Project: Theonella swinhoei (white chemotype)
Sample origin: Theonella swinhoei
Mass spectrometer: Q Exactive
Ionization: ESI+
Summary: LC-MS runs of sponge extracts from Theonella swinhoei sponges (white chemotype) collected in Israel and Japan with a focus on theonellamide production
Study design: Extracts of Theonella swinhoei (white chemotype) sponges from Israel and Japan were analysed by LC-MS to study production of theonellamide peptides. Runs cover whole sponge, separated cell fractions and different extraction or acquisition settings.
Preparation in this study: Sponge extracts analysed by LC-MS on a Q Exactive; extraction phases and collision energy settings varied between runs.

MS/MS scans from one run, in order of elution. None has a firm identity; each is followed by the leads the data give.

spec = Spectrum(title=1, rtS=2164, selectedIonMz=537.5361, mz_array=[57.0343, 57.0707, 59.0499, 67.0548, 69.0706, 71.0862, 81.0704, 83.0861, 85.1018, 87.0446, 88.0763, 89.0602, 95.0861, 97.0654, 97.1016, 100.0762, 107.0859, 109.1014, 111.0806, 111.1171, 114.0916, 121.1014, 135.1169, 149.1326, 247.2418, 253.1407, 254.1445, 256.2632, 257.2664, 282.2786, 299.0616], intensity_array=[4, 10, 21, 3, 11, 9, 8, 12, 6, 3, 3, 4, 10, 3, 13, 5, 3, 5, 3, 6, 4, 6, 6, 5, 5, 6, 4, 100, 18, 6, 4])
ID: By mass alone: 135.1169 C10H15+, 121.1014 C9H13+, 111.1171 C8H15+, 109.1014 C8H13+, 97.1016 C7H13+, 95.0861 C7H11+, 85.1018 C6H13+, 83.0861 C6H11+, 81.0704 C6H9+, 71.0862 C5H11+, 69.0706 C5H9+, 59.0499 C3H7O+, 57.0707 C4H9+.

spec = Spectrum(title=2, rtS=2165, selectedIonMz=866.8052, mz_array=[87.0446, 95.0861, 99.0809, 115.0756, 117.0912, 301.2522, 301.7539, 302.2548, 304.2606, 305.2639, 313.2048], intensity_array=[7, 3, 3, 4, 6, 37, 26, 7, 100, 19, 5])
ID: By mass alone: 117.0912 C6H13O2+, 87.0446 C4H7O2+.

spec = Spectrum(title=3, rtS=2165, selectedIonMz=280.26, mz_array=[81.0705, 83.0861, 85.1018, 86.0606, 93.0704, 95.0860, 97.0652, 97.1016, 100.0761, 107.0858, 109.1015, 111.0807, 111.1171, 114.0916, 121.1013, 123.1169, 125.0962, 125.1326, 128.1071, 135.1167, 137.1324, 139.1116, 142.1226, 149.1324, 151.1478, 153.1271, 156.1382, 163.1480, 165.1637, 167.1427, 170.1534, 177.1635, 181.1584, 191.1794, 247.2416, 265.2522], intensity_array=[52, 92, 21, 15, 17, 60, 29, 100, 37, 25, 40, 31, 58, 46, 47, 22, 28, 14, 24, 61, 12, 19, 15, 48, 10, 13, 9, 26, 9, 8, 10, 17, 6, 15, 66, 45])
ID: By mass alone: 85.1018 C6H13+.

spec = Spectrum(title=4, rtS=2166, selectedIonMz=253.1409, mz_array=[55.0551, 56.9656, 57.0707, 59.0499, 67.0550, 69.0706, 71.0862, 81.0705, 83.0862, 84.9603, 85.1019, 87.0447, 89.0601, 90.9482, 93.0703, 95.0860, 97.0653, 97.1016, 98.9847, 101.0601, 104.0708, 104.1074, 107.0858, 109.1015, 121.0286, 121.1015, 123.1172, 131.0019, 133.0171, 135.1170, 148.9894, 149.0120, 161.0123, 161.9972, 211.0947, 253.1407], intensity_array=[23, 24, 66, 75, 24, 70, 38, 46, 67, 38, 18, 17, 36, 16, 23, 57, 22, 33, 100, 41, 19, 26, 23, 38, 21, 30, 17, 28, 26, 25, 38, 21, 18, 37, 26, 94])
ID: By mass alone: 123.1172 C9H15+, 109.1015 C8H13+, 104.1074 C5H14NO+, 104.0708 C4H10NO2+, 101.0601 C5H9O2+, 97.1016 C7H13+, 97.0653 C6H9O+, 95.0860 C7H11+, 89.0601 C4H9O2+, 87.0447 C4H7O2+, 85.1019 C6H13+, 83.0862 C6H11+, 81.0705 C6H9+, 71.0862 C5H11+, 69.0706 C5H9+, 67.0550 C5H7+, 59.0499 C3H7O+, 57.0707 C4H9+, 55.0551 C4H7+.

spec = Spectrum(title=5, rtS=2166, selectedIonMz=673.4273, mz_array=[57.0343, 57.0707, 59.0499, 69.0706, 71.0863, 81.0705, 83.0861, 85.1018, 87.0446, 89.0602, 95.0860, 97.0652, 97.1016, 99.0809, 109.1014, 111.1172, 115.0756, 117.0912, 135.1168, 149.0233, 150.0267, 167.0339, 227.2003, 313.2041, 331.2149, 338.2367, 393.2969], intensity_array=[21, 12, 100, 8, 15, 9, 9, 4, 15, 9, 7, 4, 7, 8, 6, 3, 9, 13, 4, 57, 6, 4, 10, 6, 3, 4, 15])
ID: By mass alone: 117.0912 C6H13O2+, 115.0756 C6H11O2+, 109.1014 C8H13+, 99.0809 C6H11O+, 97.1016 C7H13+, 95.0860 C7H11+, 89.0602 C4H9O2+, 87.0446 C4H7O2+, 83.0861 C6H11+, 81.0705 C6H9+, 71.0863 C5H11+, 69.0706 C5H9+, 59.0499 C3H7O+, 57.0707 C4H9+, 57.0343 C3H5O+.

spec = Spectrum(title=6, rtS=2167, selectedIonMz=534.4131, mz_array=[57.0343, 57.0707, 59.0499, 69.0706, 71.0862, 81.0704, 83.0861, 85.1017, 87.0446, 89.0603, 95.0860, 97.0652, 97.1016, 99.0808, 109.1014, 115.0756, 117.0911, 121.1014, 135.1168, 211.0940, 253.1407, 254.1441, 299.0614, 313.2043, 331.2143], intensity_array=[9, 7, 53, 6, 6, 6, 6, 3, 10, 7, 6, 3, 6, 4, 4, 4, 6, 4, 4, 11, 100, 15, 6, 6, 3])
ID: By mass alone: 117.0911 C6H13O2+, 97.1016 C7H13+, 95.0860 C7H11+, 89.0603 C4H9O2+, 87.0446 C4H7O2+, 83.0861 C6H11+, 81.0704 C6H9+, 71.0862 C5H11+, 69.0706 C5H9+, 59.0499 C3H7O+, 57.0707 C4H9+, 57.0343 C3H5O+.

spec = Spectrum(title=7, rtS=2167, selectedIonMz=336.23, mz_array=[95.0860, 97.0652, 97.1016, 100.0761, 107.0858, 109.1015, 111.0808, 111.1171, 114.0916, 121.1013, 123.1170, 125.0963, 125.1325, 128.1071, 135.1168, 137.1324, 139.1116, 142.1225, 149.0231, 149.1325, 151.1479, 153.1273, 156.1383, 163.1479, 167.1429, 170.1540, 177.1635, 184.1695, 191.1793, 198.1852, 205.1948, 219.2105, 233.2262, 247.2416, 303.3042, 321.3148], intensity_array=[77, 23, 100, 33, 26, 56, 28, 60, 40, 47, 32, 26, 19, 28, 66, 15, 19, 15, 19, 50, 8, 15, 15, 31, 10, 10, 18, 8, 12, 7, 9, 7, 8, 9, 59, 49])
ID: By mass alone: 149.1325 C11H17+, 135.1168 C10H15+, 128.1071 C7H14NO+, 125.1325 C9H17+, 125.0963 C8H13O+, 123.1170 C9H15+, 121.1013 C9H13+, 114.0916 C6H12NO+, 111.1171 C8H15+, 111.0808 C7H11O+, 109.1015 C8H13+, 107.0858 C8H11+, 100.0761 C5H10NO+, 97.1016 C7H13+, 97.0652 C6H9O+, 95.0860 C7H11+.

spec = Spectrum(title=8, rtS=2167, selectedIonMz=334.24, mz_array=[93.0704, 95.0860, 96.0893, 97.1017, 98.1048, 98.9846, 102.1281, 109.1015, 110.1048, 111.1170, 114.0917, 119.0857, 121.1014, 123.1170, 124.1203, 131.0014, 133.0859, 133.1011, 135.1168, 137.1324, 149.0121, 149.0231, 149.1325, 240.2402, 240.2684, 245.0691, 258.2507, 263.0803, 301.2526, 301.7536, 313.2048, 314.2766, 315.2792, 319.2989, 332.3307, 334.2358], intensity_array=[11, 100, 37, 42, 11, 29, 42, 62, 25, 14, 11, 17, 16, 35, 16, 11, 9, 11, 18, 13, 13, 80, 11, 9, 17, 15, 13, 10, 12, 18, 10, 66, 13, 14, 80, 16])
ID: By mass alone: 123.1170 C9H15+, 121.1014 C9H13+, 119.0857 C9H11+, 114.0917 C6H12NO+, 111.1170 C8H15+, 109.1015 C8H13+, 102.1281 C6H16N+, 97.1017 C7H13+, 95.0860 C7H11+, 93.0704 C7H9+.

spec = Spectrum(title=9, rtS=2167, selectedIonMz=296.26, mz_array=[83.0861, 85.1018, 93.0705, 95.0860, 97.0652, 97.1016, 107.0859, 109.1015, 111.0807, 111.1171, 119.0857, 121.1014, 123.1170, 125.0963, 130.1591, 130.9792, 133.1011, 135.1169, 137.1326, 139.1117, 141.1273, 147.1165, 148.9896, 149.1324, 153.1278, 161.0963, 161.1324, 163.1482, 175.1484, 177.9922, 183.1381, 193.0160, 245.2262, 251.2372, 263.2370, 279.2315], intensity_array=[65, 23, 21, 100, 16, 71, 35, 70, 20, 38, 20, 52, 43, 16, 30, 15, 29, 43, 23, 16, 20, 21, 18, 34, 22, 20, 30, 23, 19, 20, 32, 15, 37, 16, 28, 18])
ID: By mass alone: 163.1482 C12H19+, 153.1278 C10H17O+, 137.1326 C10H17+, 135.1169 C10H15+, 130.1591 C8H20N+, 125.0963 C8H13O+, 123.1170 C9H15+, 121.1014 C9H13+, 111.1171 C8H15+, 111.0807 C7H11O+, 109.1015 C8H13+, 107.0859 C8H11+, 97.1016 C7H13+, 97.0652 C6H9O+, 95.0860 C7H11+, 93.0705 C7H9+, 85.1018 C6H13+, 83.0861 C6H11+.

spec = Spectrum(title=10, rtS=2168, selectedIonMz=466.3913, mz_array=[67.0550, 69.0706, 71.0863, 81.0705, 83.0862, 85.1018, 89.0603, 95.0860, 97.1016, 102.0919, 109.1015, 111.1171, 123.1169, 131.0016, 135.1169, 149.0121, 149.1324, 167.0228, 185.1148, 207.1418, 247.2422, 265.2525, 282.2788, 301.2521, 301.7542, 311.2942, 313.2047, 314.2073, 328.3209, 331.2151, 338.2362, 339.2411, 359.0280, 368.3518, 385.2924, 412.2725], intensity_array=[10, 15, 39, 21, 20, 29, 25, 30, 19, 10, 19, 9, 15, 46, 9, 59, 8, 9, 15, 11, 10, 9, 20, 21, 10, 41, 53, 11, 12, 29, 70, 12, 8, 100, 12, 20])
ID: By mass alone: 135.1169 C10H15+, 123.1169 C9H15+, 111.1171 C8H15+, 109.1015 C8H13+, 102.0919 C5H12NO+, 97.1016 C7H13+, 95.0860 C7H11+, 89.0603 C4H9O2+, 85.1018 C6H13+, 83.0862 C6H11+, 81.0705 C6H9+, 71.0863 C5H11+, 69.0706 C5H9+, 67.0550 C5H7+.

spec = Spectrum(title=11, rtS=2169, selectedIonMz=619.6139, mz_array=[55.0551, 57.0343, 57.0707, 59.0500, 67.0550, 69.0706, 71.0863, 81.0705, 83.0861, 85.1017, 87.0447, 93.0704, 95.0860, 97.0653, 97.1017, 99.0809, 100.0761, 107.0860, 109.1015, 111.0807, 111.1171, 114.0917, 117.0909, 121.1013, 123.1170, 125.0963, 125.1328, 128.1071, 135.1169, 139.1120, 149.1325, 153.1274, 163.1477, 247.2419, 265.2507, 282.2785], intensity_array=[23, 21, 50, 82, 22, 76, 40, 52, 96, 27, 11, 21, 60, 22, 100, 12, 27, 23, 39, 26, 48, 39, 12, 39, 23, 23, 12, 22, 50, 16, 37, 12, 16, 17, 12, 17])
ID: By mass alone: 149.1325 C11H17+, 139.1120 C9H15O+, 135.1169 C10H15+, 128.1071 C7H14NO+, 125.1328 C9H17+, 125.0963 C8H13O+, 123.1170 C9H15+, 121.1013 C9H13+, 114.0917 C6H12NO+, 111.1171 C8H15+, 111.0807 C7H11O+, 109.1015 C8H13+, 107.0860 C8H11+, 100.0761 C5H10NO+, 99.0809 C6H11O+, 97.1017 C7H13+, 97.0653 C6H9O+, 95.0860 C7H11+, 93.0704 C7H9+, 87.0447 C4H7O2+, 85.1017 C6H13+, 83.0861 C6H11+, 81.0705 C6H9+, 71.0863 C5H11+, 69.0706 C5H9+, 67.0550 C5H7+, 59.0500 C3H7O+, 57.0707 C4H9+, 57.0343 C3H5O+.

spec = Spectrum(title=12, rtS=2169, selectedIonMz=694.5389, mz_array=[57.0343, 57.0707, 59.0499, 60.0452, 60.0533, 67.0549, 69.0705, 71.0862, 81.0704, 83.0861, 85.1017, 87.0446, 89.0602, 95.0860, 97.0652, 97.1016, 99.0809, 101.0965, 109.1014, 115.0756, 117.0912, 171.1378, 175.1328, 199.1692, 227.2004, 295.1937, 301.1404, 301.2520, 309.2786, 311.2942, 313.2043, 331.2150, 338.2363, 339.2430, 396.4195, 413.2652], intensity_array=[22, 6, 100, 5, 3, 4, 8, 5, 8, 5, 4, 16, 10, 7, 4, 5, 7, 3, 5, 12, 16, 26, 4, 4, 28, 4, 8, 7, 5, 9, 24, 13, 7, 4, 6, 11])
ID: By mass alone: 117.0912 C6H13O2+, 115.0756 C6H11O2+, 109.1014 C8H13+, 99.0809 C6H11O+, 95.0860 C7H11+, 89.0602 C4H9O2+, 87.0446 C4H7O2+, 83.0861 C6H11+, 81.0704 C6H9+, 71.0862 C5H11+, 69.0705 C5H9+, 60.0452 C2H6NO+, 59.0499 C3H7O+, 57.0707 C4H9+, 57.0343 C3H5O+.

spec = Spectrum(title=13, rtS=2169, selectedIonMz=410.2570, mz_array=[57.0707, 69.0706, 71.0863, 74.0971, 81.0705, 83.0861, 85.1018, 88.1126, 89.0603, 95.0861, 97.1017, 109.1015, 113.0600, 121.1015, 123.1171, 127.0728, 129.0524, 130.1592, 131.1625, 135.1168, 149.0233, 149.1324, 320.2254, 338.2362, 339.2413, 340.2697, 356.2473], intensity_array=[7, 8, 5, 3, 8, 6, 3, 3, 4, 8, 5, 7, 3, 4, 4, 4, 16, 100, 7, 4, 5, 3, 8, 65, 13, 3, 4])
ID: By mass alone: 130.1592 C8H20N+, 109.1015 C8H13+, 95.0861 C7H11+, 83.0861 C6H11+, 81.0705 C6H9+, 71.0863 C5H11+, 69.0706 C5H9+, 57.0707 C4H9+.

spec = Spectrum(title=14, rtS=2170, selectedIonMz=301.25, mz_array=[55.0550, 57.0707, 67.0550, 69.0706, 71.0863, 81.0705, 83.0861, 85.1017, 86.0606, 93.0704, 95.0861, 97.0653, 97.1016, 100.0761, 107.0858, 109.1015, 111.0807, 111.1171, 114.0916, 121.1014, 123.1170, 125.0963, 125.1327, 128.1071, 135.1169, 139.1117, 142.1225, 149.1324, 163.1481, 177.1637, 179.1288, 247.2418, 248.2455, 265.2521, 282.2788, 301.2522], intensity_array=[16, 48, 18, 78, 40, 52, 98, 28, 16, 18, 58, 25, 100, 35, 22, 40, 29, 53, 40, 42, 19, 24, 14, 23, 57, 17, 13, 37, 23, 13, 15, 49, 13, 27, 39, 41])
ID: By mass alone: 135.1169 C10H15+, 128.1071 C7H14NO+, 125.1327 C9H17+, 125.0963 C8H13O+, 123.1170 C9H15+, 121.1014 C9H13+, 114.0916 C6H12NO+, 111.1171 C8H15+, 111.0807 C7H11O+, 109.1015 C8H13+, 107.0858 C8H11+, 100.0761 C5H10NO+, 97.1016 C7H13+, 97.0653 C6H9O+, 95.0861 C7H11+, 93.0704 C7H9+, 86.0606 C4H8NO+, 85.1017 C6H13+, 83.0861 C6H11+, 81.0705 C6H9+, 71.0863 C5H11+, 69.0706 C5H9+, 67.0550 C5H7+, 57.0707 C4H9+, 55.0550 C4H7+.

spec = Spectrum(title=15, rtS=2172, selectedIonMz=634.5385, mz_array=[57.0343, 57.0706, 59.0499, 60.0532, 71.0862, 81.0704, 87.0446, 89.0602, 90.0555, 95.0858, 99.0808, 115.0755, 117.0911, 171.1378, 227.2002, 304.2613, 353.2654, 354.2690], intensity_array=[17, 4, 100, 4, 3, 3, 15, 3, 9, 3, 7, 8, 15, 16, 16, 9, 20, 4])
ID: By mass alone: 117.0911 C6H13O2+, 115.0755 C6H11O2+, 99.0808 C6H11O+, 90.0555 C3H8NO2+, 87.0446 C4H7O2+, 59.0499 C3H7O+, 57.0343 C3H5O+.

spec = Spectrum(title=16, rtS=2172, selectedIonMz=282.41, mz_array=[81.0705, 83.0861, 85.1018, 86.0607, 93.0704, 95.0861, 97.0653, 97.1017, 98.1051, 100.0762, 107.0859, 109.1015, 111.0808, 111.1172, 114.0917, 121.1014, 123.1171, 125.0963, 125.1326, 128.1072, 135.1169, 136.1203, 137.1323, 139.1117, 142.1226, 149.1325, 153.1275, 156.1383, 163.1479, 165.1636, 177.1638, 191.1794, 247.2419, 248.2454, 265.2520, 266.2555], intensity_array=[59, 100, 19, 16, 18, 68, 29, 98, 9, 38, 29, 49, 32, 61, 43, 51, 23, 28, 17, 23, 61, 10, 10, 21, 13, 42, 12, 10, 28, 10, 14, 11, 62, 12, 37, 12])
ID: By mass alone: 81.0705 C6H9+.
